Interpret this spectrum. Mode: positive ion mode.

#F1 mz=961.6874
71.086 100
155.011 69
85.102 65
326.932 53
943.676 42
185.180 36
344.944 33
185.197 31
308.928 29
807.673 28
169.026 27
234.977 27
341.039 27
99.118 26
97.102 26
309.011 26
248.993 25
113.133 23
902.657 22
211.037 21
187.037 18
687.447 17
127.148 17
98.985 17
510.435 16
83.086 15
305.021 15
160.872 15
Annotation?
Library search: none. No confident formula. Small ions: 127.148 C9H19+, 113.133 C8H17+, 99.118 C7H15+, 97.102 C7H13+, 85.102 C6H13+, 83.086 C6H11+. It comes off at 22.3 min.

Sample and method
Organism or sample type: Halapricum desulfurican
Mass spectrometer: Q Exactive
Sample metadata: material: archaeal cells, intact polar lipids; strain: HSR12-1
Title: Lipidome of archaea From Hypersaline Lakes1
